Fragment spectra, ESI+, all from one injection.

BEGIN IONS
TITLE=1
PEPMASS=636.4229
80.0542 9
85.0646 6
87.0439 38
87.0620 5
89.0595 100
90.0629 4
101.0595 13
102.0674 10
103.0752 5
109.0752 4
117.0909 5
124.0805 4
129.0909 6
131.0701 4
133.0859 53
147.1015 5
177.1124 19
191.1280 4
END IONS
Ion formula probably C32H63NO9P+. This spectrum alone may not be enough to confirm it. Estimated probability 0.60. Retention time: 8.8 min.
Fragment ions: 85.0646 C5H9O+; 87.0439 C4H7O2+; 101.0595 C5H9O2+; 103.0752 C5H11O2+; 117.0909 C6H13O2+; 129.0909 C7H13O2+; 131.0701 C6H11O3+; 147.1015 C7H15O3+

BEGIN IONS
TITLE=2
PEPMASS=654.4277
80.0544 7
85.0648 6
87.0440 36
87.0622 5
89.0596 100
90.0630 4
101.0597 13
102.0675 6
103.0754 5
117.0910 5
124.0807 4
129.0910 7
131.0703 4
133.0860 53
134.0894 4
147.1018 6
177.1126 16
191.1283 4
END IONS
Ion formula probably C28H64NO15+. Another ion of the same compound would help confirm this. Estimated probability 0.55. Retention time: 8.8 min.
Fragment ions: 85.0648 C5H9O+; 87.0440 C4H7O2+; 89.0596 C4H9O2+; 101.0597 C5H9O2+; 103.0754 C5H11O2+; 117.0910 C6H13O2+; 129.0910 C7H13O2+; 147.1018 C7H15O3+; 177.1126 C8H17O4+; 191.1283 C9H19O4+

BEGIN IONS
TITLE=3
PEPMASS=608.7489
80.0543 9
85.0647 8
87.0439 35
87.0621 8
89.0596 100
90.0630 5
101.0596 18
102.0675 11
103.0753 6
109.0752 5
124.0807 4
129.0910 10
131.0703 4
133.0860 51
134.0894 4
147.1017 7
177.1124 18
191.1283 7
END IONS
Small ions: 147.1017 C7H15O3+, 129.0910 C7H13O2+, 103.0753 C5H11O2+, 101.0596 C5H9O2+, 89.0596 C4H9O2+, 87.0439 C4H7O2+, 85.0647 C5H9O+. Commonly read as 89.0596 (polyethylene glycol unit), though other structures fit. Retention time: 8.8 min.

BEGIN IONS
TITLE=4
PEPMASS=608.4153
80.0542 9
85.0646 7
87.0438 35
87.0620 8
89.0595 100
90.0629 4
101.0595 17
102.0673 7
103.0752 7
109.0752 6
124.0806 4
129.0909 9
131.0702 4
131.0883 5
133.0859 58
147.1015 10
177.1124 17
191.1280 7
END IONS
Ion formula probably C34H58NO8+. This spectrum alone may not be enough to confirm it. Estimated probability 0.57. Retention time: 8.8 min.
Fragment ions: 85.0646 C5H9O+; 87.0438 C4H7O2+; 101.0595 C5H9O2+; 103.0752 C5H11O2+; 129.0909 C7H13O2+; 131.0702 C6H11O3+; 147.1015 C7H15O3+; 191.1280 C9H19O4+

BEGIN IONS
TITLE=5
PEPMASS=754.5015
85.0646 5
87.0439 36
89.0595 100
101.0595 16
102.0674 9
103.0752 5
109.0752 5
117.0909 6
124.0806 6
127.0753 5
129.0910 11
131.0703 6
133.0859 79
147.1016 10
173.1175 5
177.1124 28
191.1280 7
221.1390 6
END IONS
Candidate ion formulas, none certain: C41H73NO9P+ (87% of fragment height). Small ions: 173.1175 C9H17O3+, 147.1016 C7H15O3+, 131.0703 C6H11O3+, 129.0910 C7H13O2+, 127.0753 C7H11O2+, 117.0909 C6H13O2+, 101.0595 C5H9O2+, 89.0595 C4H9O2+, 87.0439 C4H7O2+. Commonly read as 89.0595 (polyethylene glycol unit), though other structures fit. Retention time: 8.9 min.

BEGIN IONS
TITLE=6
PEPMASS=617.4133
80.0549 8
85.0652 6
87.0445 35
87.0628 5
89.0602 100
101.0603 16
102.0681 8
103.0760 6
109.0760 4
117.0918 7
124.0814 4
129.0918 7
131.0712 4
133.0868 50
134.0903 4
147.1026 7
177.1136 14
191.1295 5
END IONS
Ion formula probably C29H61O13+. Estimated probability 0.85. Retention time: 8.9 min.
Fragment ions: 85.0652 C5H9O+; 87.0445 C4H7O2+; 89.0602 C4H9O2+; 101.0603 C5H9O2+; 103.0760 C5H11O2+; 117.0918 C6H13O2+; 129.0918 C7H13O2+; 131.0712 C6H11O3+; 147.1026 C7H15O3+

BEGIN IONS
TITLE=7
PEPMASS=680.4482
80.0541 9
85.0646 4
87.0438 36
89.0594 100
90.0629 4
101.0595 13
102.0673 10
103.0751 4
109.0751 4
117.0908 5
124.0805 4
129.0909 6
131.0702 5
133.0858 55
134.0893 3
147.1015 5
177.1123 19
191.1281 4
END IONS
Candidate ion formulas, none certain: C34H67NO10P+ (83% of fragment height). Small ions: 147.1015 C7H15O3+, 129.0909 C7H13O2+, 117.0908 C6H13O2+, 89.0594 C4H9O2+, 87.0438 C4H7O2+. Commonly read as 89.0594 (polyethylene glycol unit), though other structures fit. Retention time: 8.8 min.

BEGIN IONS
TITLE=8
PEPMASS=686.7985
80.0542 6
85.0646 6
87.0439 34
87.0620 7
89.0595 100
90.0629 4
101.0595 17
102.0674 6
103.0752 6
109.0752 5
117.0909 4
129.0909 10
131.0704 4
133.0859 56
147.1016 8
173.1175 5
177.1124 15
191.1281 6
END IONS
Small ions: 147.1016 C7H15O3+, 129.0909 C7H13O2+, 103.0752 C5H11O2+, 101.0595 C5H9O2+, 89.0595 C4H9O2+, 87.0439 C4H7O2+, 85.0646 C5H9O+. Commonly read as 89.0595 (polyethylene glycol unit), though other structures fit. Retention time: 8.9 min.

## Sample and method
Species: Escherichia coli
Acquired on: Orbitrap ID-X
Study design: Lasso peptide biosynthetic gene clusters were expressed in heterologous hosts (Burkholderia, Escherichia coli, Streptomyces coelicolor). Cultures were grown in different media and extracted with several methods, with empty-vector strains as controls.
This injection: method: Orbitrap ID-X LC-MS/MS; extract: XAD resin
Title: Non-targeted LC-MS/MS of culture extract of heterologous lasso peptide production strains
